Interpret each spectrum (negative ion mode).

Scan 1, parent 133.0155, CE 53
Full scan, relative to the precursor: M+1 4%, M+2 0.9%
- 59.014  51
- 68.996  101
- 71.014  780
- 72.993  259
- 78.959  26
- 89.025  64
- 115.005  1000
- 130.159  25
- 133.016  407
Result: Best ion formula, uncertain: C5HN4O-. A better scan would help confirm this. Retention 13.1 min.

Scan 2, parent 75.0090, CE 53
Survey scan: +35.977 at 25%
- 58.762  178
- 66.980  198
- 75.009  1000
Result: Composition C2H3O3-; not identified further. A better scan would help confirm this. Retention 13.2 min.

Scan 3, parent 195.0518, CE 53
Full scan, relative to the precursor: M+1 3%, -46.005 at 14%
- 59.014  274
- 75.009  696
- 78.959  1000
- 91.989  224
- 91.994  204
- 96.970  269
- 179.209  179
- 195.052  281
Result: Best ion formula, uncertain: C6H11O7-. A better scan would help confirm this. Much of the strong signal is not assigned to this ion. Retention 13.2 min.

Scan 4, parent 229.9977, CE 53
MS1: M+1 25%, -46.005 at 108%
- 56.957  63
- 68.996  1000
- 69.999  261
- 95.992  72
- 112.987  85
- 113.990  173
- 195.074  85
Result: Best ion formula, uncertain: C4H3F6O4-. What was isolated is the M+1 isotope of that ion. Retention 13.2 min.

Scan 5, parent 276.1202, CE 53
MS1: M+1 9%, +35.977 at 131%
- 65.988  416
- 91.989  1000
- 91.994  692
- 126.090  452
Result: Best ion formula, uncertain: C10H18N3O6-. A better scan would help confirm this. Much of the strong signal is not assigned to this ion. Retention 13.1 min.

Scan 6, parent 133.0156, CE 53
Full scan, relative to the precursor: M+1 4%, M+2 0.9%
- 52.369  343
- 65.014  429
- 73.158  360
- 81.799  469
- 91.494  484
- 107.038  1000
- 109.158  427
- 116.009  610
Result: Best ion formula, uncertain: C5HN4O-. A better scan would help confirm this. Much of the strong signal is not assigned to this ion. Retention 13.1 min.

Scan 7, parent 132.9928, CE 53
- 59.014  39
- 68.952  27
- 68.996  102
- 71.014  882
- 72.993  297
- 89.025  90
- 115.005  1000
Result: Low-mass fragments fit 71.014 C3H3O2-. The spectrum may be mixed. Retention 13.3 min.

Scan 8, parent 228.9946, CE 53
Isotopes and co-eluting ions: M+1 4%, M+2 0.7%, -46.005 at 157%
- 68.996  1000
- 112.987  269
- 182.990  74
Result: Best ion formula, uncertain: C4H3F6O4-. Retention 13.1 min.
Peak formulas, by exact mass: 68.996 CF3-; 182.990 C3HF6O2- (CH2O2 lost)

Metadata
MS platform: Thermo Q Exactive Orbitrap
Run type: pooled QC
This injection: sample source: Quality Control; material: Duodenum; chromatography: HILIC; Merck SeQuant ZIC-HILIC (150 x 2.1 mm, 5 µm)
Dataset: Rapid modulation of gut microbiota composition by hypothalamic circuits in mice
